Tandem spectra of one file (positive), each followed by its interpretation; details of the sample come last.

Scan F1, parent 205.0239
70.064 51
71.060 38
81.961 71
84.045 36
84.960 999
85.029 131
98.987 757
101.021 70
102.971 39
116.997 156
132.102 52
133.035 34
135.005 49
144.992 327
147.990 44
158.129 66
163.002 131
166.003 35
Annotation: Likely calcium adduct ion: CaC3H9N4O4+. Confidence 0.63. It comes off at 0.3 min.

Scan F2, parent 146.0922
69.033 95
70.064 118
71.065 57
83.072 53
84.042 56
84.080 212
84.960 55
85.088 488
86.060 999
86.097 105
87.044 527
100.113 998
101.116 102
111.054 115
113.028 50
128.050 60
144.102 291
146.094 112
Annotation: [M+H]+ of C5H11N3O2; best candidate, uncertain: 4-guanidinobutanoic acid, NC(N)=NCCCC(=O)O. It comes off at 0.3 min.

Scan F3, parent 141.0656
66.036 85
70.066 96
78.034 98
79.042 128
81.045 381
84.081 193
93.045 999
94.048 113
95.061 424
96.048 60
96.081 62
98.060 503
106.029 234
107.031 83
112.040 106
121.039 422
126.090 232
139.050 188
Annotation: Tentative composition C6H9N2O2+. Confidence 0.79. It comes off at 0.4 min.
Peak assignments: 70.066 C4H8N+ loss of C2HNO2; 78.034 C5H4N+ loss of CH5NO2; 79.042 C5H5N+•; 81.045 C4H5N2+ loss of C2H4O2; 93.045 C5H5N2+ loss of CH4O2; 95.061 C5H7N2+ loss of CH2O2; 98.060 C5H8NO+ loss of HNCO; 106.029 C6H4NO+ loss of H2O + NH3; 112.040 C5H6NO2+ loss of CH3N

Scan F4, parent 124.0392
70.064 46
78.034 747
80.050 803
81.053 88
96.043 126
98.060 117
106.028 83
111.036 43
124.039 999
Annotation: [M+H]+ of C6H5NO2, probably nicotinic acid, O=C(O)c1cccnc1. Class: Pyridines and derivatives. Confidence 0.88. It comes off at 0.4 min.
Peak assignments: 78.034 C5H4N+ loss of CH2O2; 80.050 C5H6N+ loss of CO2; 96.043 C5H6NO+ loss of CO; 106.028 C6H4NO+ loss of H2O; 124.039 precursor
Candidates for C6H5NO2 [M+H]+, with the chance of each: 0.88 nicotinic acid, O=C(O)c1cccnc1; 0.12 none of these

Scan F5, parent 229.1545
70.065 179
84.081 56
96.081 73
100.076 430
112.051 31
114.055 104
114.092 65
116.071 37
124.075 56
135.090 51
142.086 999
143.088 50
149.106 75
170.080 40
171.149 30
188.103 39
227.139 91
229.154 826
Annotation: [M]+ of C11H21N2O3; best candidate, uncertain: Tmap, CC(C(=O)N1CCCC1C(=O)[O-])[N+](C)(C)C. Confidence 0.61. It comes off at 0.4 min.
Peak assignments: 70.065 C4H8N+ loss of C7H13NO3; 84.081 C5H10N+ loss of C6H11NO3; 96.081 C6H10N+ loss of C5H11NO3; 100.076 C5H10NO+ loss of C6H11NO2; 114.055 C5H8NO2+ loss of C6H13NO; 114.092 C6H12NO+ loss of C5H9NO2; 124.075 C7H10NO+ loss of C4H11NO2; 142.086 C7H12NO2+ loss of C4H9NO; 149.106 C9H13N2+ loss of C2H8O3; 170.080 C8H12NO3+ loss of C3H9N; 229.154 precursor
Candidates, with the chance of each: 0.61 Tmap, CC(C(=O)N1CCCC1C(=O)[O-])[N+](C)(C)C as [M]+; 0.03 C[N+](C)(C)CCC(=O)N1CCCC1C(=O)O as [M]+ (in silico); 0.36 none of these

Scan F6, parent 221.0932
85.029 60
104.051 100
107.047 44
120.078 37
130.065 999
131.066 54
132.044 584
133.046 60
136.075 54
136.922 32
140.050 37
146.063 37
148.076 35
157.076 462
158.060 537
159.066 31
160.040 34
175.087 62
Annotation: [M+H]+ of C11H12N2O3; best candidate, uncertain: Oxindolylalanine, NC(CC1C(=O)Nc2ccccc21)C(=O)O. Confidence 0.54. It comes off at 0.5 min.
Peak assignments: 85.029 C4H5O2+ loss of C7H8N2O; 104.051 C7H6N+ loss of C4H7NO3; 130.065 C9H8N+ loss of C2H5NO3; 132.044 C8H6NO+ loss of C3H7NO2; 136.075 C8H10NO+ loss of C3H3NO2; 157.076 C10H9N2+ loss of CH2O2 + H2O; 158.060 C10H8NO+ loss of CH5NO2; 175.087 C10H11N2O+ loss of CH2O2
Candidates for C11H12N2O3 [M+H]+, with the chance of each: 0.54 Oxindolylalanine, NC(CC1C(=O)Nc2ccccc21)C(=O)O; 0.03 2-amino-3-(3-hydroxyindol-3-yl)propanoic acid, NC(CC1(O)C=Nc2ccccc21)C(=O)O; 0.03 NC1CC2(O)C(O)c3ccccc3N2C1=O (in silico); 0.40 none of these

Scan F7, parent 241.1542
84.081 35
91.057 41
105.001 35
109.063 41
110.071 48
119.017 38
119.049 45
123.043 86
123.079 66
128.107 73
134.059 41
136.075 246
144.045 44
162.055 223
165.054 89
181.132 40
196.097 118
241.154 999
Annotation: Tentative composition C12H21N2O3+. Confidence 0.60. It comes off at 0.5 min.
Peak assignments: 84.081 C5H10N+ loss of C7H11NO3; 119.049 C8H7O+ loss of C4H14N2O2; 123.079 C8H11O+ loss of C4H10N2O2; 128.107 C7H14NO+ loss of C5H7NO2; 136.075 C8H10NO+ loss of C4H11NO2; 181.132 C10H17N2O+ loss of C2H4O2; 196.097 C10H14NO3+ loss of C2H7N; 241.154 precursor

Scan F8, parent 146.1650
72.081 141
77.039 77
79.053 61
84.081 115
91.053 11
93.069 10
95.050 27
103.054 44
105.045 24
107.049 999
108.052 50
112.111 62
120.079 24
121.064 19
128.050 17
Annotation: Ion formula C7H20N3+; adduct and structure open. Much of the strong signal is not assigned to this ion. It comes off at 0.6 min.

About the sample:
Sample origin: Mus musculus
Instrument: maXis
Preparation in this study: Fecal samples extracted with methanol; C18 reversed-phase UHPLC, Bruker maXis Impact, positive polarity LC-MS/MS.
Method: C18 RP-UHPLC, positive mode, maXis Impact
Extract: methanol
Material: feces
Data set: SEED Mouse Fecal
